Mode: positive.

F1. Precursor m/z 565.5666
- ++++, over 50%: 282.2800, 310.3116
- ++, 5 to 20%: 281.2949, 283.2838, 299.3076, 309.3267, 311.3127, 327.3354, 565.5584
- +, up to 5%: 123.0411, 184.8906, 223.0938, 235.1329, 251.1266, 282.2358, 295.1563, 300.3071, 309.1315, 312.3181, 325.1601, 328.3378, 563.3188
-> Likely N-[2-(hexadecanoylamino)ethyl]octadecanamide, CCCCCCCCCCCCCCCCCC(=O)NCCNC(=O)CCCCCCCCCCCCCCC or a close isomer (C36H72N2O2, [M+H]+). Confidence 0.72. Retention time: 9.2 min.
Fragment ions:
- 310.3116: C20H40NO+
- 309.3267: C20H41N2+
- 282.2800: C18H36NO+
- 281.2949: C18H37N2+
Ranked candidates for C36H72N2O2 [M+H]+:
- N-[2-(hexadecanoylamino)ethyl]octadecanamide, CCCCCCCCCCCCCCCCCC(=O)NCCNC(=O)CCCCCCCCCCCCCCC (72%)
- other (28%)

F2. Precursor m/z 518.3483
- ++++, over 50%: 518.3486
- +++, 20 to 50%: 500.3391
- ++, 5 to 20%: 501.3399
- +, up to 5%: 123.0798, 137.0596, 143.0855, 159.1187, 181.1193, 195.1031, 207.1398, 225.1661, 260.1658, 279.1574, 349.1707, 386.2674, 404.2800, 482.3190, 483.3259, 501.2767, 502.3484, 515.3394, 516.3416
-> Best ion formula, uncertain: C30H48NO6+. Retention time: 5.2 min.

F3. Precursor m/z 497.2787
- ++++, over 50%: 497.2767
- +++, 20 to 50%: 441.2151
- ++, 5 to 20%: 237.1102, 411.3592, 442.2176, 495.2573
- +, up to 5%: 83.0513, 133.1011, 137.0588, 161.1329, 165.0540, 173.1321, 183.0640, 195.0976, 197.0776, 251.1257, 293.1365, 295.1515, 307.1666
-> [M+H]+ of C24H40N4O5S; best candidate, uncertain: Cc1c(C)c(S(=O)(=O)NC(N)=NCCCC(N)C(=O)OC(C)(C)C)c(C)c2c1OC(C)(C)CC2. This scan alone may not settle the call. Confidence 0.53. Retention time: 8.0 min.
Fragment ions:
- 497.2767: C24H41N4O5S+ (precursor)
- 441.2151: C20H33N4O5S+ loss of C4H8
- 295.1515: C14H21N3O4+•
- 293.1365: C14H19N3O4+•
- 251.1257: C12H17N3O3+•
- 237.1102: C11H15N3O3+•
- 195.0976: C6H15N2O5+
- 183.0640: C7H9N3O3+•
- 173.1321: C13H17+
- 165.0540: C9H9O3+
- 161.1329: C12H17+
- 133.1011: C10H13+
Ranked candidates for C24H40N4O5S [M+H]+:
- Cc1c(C)c(S(=O)(=O)NC(N)=NCCCC(N)C(=O)OC(C)(C)C)c(C)c2c1OC(C)(C)CC2 (53%)
- other (47%)

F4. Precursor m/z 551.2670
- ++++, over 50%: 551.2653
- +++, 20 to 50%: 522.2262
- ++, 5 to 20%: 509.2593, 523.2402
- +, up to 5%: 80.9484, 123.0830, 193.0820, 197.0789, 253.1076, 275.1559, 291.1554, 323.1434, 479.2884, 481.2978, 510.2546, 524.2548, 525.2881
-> Best ion formula, uncertain: C33H35N4O4+. This scan alone may not settle the call. Retention time: 7.0 min.

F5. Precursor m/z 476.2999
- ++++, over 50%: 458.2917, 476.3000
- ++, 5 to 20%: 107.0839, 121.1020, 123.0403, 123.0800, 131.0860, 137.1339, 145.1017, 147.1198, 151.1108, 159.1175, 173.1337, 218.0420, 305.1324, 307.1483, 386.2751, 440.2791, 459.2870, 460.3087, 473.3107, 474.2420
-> Best ion formula, uncertain: C27H42NO6+. Confidence 0.77. Retention time: 4.8 min.
Fragment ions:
- 476.3000: C27H42NO6+ (precursor)
- 458.2917: C27H40NO5+ loss of H2O
- 440.2791: C27H38NO4+ loss of 2 H2O
- 159.1175: C12H15+
- 151.1108: C10H15O+
- 145.1017: C11H13+
- 131.0860: C10H11+
- 123.0800: C8H11O+
- 121.1020: C9H13+

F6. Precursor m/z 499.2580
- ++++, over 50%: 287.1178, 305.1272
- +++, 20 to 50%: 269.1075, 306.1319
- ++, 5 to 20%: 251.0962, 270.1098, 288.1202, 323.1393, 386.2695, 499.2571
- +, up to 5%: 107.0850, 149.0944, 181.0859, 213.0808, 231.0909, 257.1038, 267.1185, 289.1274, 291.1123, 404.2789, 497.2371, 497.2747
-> Formula candidates: C23H39N4O6S+ (89% of fragment height). Retention time: 4.8 min.

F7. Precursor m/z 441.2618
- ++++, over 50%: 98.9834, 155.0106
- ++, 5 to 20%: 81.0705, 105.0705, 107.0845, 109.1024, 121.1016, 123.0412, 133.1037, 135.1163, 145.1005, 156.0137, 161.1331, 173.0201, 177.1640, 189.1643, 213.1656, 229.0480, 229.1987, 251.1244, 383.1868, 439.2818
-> Best ion formula, uncertain: C20H42O8P+. Confidence 0.58. Retention time: 6.2 min.
Fragment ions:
- 229.0480: C6H14O7P+
- 189.1643: C14H21+
- 177.1640: C13H21+
- 173.0201: C3H10O6P+
- 161.1331: C12H17+
- 155.0106: C3H8O5P+
- 145.1005: C11H13+
- 135.1163: C10H15+
- 121.1016: C9H13+
- 105.0705: C8H9+
- 98.9834: H4O4P+
- 81.0705: C6H9+
Ranked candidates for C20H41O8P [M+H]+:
- CCCCCCCCCCCCCC(=O)OCC(O)COP(=O)(O)OCC(C)O (39%)
- CCCCCCCCCCCCCCCC(=O)OC(COCO)COP(=O)(O)O (7%)
- other (54%)

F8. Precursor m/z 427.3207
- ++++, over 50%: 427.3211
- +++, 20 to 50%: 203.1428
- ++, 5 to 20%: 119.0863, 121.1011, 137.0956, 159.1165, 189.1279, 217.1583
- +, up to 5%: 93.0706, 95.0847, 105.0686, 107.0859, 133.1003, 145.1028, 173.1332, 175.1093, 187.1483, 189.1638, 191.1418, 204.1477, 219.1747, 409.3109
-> Ion C28H43O3+, likely [M+H]+ of C28H42O3; structure open. Confidence 0.89. Retention time: 6.5 min.
Fragment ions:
- 427.3211: C28H43O3+ (precursor)
- 409.3109: C28H41O2+ loss of H2O
- 219.1747: C15H23O+
- 217.1583: C15H21O+
- 203.1428: C14H19O+
- 189.1638: C14H21+
- 189.1279: C13H17O+
- 187.1483: C14H19+
- 173.1332: C13H17+
- 159.1165: C12H15+
- 137.0956: C9H13O+
- 133.1003: C10H13+
- 121.1011: C9H13+
- 119.0863: C9H11+
- 107.0859: C8H11+
- 95.0847: C7H11+
- 93.0706: C7H9+

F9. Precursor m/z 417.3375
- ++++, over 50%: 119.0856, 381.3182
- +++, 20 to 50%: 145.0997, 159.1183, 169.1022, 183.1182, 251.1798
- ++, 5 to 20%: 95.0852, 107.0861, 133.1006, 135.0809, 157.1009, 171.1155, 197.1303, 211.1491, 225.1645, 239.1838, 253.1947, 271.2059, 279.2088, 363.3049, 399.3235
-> Composition C27H45O3+; not identified further. This scan alone may not settle the call. Confidence 0.98. Retention time: 5.9 min.
Fragment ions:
- 363.3049: C27H39+ loss of 3 H2O
- 271.2059: C19H27O+
- 225.1645: C17H21+
- 211.1491: C16H19+
- 169.1022: C13H13+
- 157.1009: C12H13+
- 135.0809: C9H11O+
- 133.1006: C10H13+
- 119.0856: C9H11+
- 107.0861: C8H11+
- 95.0852: C7H11+
Ranked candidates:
- Calcitriol, C=C1C(=CC=C2CCCC3(C)C2CCC3C(C)CCCC(C)(C)O)CC(O)CC1O as [M+H]+ (24%)
- cholest-5-ene-1beta,3beta,16beta,22-tetrol, CC(C)CCC(O)C(C)C1C(O)CC2C3CC=C4CC(O)CC(O)C4(C)C3CCC21C as [M+H-H2O]+ (5%)
- CC(C)CCC(O)C(C)C1C(O)CC2C3CC=C4CC(O)CCC4(C)C3CC(O)C21C as [M+H-H2O]+ (5%)
- other (66%)

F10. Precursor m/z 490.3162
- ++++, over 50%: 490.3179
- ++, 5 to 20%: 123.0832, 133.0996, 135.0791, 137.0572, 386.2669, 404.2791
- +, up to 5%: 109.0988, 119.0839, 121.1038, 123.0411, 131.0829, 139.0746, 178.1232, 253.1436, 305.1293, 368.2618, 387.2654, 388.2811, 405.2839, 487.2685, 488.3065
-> Best ion formula, uncertain: C28H44NO6+. Retention time: 4.8 min.

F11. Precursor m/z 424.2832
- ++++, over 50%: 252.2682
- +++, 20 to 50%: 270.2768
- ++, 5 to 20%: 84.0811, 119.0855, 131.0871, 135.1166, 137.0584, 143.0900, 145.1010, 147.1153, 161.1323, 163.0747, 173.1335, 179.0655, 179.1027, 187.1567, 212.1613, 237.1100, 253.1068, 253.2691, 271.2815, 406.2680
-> Tentatively the lipid LPE O-15:1 (C20H42NO6P, [M+H]+). This scan alone may not settle the call. Confidence 0.77. Retention time: 6.3 min.
Fragment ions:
- 252.2682: C17H34N+
- 163.0747: C10H11O2+
- 161.1323: C12H17+
- 145.1010: C11H13+
- 135.1166: C10H15+
- 119.0855: C9H11+
- 84.0811: C5H10N+

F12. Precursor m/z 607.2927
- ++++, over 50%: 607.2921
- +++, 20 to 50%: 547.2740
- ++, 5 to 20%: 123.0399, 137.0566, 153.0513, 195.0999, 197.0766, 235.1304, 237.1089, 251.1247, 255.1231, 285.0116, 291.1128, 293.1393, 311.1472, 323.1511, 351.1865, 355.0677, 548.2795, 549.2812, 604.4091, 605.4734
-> Best ion formula, uncertain: C36H39N4O5+. This scan alone may not settle the call. Retention time: 8.9 min.

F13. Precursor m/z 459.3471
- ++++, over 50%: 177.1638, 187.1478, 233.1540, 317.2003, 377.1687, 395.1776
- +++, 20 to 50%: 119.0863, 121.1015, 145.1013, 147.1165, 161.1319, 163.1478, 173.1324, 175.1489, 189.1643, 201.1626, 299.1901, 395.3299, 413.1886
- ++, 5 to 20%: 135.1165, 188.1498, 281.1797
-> Ion C29H47O4+, likely [M+H]+ of C29H46O4; structure open. Confidence 0.99. Retention time: 6.1 min.
Fragment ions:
- 395.3299: C28H43O+ loss of CH2O2 + H2O
- 233.1540: C15H21O2+
- 189.1643: C14H21+
- 187.1478: C14H19+
- 177.1638: C13H21+
- 175.1489: C13H19+
- 173.1324: C13H17+
- 163.1478: C12H19+
- 161.1319: C12H17+
- 147.1165: C11H15+
- 145.1013: C11H13+
- 135.1165: C10H15+
- 121.1015: C9H13+
- 119.0863: C9H11+

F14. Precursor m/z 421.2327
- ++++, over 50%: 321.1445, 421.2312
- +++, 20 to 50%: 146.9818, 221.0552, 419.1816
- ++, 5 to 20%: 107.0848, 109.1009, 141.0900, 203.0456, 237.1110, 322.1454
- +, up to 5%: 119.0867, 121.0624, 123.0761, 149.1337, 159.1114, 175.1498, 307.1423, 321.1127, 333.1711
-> [M+Na]+ of C18H39O7P; best candidate, uncertain: Tri(butoxyethyl)phosphate, CCCCOCCOP(=O)(OCCOCCCC)OCCOCCCC. Class: Organic phosphoric acids and derivatives. This scan alone may not settle the call. Confidence 0.62. Retention time: 6.7 min.
Fragment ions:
- 421.2312: C18H39NaO7P+ (precursor)
- 321.1445: C12H27NaO6P+
- 221.0552: C6H15NaO5P+
- 146.9818: C2H5NaO4P+
- 141.0900: C8H13O2+
- 109.1009: C8H13+
- 107.0848: C8H11+
Ranked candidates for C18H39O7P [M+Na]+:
- Tri(butoxyethyl)phosphate, CCCCOCCOP(=O)(OCCOCCCC)OCCOCCCC (68%)
- other (32%)

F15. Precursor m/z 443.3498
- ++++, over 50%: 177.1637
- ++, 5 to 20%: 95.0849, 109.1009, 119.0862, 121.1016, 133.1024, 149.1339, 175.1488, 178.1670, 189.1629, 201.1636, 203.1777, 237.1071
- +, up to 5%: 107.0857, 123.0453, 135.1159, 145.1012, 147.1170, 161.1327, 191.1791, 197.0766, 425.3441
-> Ion C29H47O3+, likely [M+H]+ of C29H46O3; structure open. Class: Prenol lipids. Confidence 0.85. Retention time: 7.3 min.
Fragment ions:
- 201.1636: C15H21+
- 191.1791: C14H23+
- 189.1629: C14H21+
- 177.1637: C13H21+
- 175.1488: C13H19+
- 161.1327: C12H17+
- 147.1170: C11H15+
- 121.1016: C9H13+
- 119.0862: C9H11+
- 109.1009: C8H13+
- 95.0849: C7H11+

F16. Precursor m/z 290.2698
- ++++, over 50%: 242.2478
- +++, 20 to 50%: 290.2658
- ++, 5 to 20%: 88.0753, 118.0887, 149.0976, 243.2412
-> Formula candidates: C16H36NO3+ (65% of fragment height). Low-mass fragments fit 88.0753 C4H10NO+. Retention time: 5.4 min.

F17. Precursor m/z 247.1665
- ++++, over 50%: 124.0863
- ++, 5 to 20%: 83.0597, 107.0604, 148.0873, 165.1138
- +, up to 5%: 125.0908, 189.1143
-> Best ion formula, uncertain: C12H19N6+. Confidence 0.74. Retention time: 9.1 min.
Fragment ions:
- 165.1138: C8H13N4+ loss of C4H6N2
- 148.0873: C8H10N3+ loss of C4H9N3
- 124.0863: C6H10N3+
- 107.0604: C6H7N2+
- 83.0597: C4H7N2+

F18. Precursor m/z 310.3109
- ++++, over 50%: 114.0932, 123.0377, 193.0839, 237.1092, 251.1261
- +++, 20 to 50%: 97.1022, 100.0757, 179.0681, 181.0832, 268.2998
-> Best ion formula, uncertain: C20H40NO+. This scan alone may not settle the call. Much of the strong signal is not assigned to this ion. Retention time: 9.2 min.

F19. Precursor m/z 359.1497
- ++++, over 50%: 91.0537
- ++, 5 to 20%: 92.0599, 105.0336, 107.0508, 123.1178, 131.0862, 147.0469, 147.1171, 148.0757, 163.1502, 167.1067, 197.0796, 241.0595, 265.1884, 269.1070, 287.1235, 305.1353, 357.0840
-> Best ion formula, uncertain: C20H23O6+. This scan alone may not settle the call. Confidence 0.79. Retention time: 4.7 min.
Fragment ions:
- 167.1067: C10H15O2+
- 147.1171: C11H15+
- 131.0862: C10H11+
- 123.1178: C9H15+
- 105.0336: C7H5O+
- 91.0537: C7H7+
Ranked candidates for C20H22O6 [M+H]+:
- OCC(O)C1OC(c2ccccc2)OC2COC(c3ccccc3)OC21 (25%)
- OCC1OC(c2ccccc2)OC2C(CO)OC(c3ccccc3)OC12 (10%)
- other (65%)

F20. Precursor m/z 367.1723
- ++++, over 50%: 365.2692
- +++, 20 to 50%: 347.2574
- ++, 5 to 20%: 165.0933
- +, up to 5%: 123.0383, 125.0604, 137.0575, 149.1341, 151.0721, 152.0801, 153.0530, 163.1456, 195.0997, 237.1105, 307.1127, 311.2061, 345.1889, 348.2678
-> Best ion formula, uncertain: C17H28NaO7+. The call may need more than this one scan. Much of the strong signal is not assigned to this ion. Retention time: 6.6 min.

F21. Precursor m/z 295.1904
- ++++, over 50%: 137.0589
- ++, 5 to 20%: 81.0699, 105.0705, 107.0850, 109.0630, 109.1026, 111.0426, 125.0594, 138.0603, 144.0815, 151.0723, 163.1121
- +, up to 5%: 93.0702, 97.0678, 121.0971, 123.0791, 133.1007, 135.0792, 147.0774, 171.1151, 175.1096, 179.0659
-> Ion C17H27O4+, likely [M+H]+ of C17H26O4; structure open. This scan alone may not settle the call. Confidence 0.83. Retention time: 5.3 min.
Fragment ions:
- 163.1121: C11H15O+
- 137.0589: C8H9O2+
- 133.1007: C10H13+
- 125.0594: C7H9O2+
- 107.0850: C8H11+
- 105.0705: C8H9+
- 93.0702: C7H9+
- 81.0699: C6H9+

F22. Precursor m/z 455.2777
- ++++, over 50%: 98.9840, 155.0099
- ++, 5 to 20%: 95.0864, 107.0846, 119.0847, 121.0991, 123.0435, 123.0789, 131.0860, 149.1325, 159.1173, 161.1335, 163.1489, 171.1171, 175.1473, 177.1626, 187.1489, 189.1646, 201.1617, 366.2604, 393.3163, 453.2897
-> Best ion formula, uncertain: C21H44O8P+. Class: Glycerophospholipids. This scan alone may not settle the call. Confidence 0.72. Retention time: 6.5 min.
Fragment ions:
- 189.1646: C14H21+
- 187.1489: C14H19+
- 175.1473: C13H19+
- 171.1171: C13H15+
- 163.1489: C12H19+
- 159.1173: C12H15+
- 155.0099: C3H8O5P+
- 149.1325: C11H17+
- 131.0860: C10H11+
- 123.0435: C7H7O2+
- 119.0847: C9H11+
- 107.0846: C8H11+
- 98.9840: H4O4P+
- 95.0864: C7H11+

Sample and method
Species: Ceratotherium simum simum
MS platform: maXis
Study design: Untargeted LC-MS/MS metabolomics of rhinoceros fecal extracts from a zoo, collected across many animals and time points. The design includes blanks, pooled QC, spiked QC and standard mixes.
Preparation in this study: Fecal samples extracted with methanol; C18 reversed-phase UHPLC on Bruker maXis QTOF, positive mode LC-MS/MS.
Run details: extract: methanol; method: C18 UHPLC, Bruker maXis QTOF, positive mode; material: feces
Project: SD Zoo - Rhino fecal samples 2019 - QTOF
Tags: rhino, transition, fecal metabolome
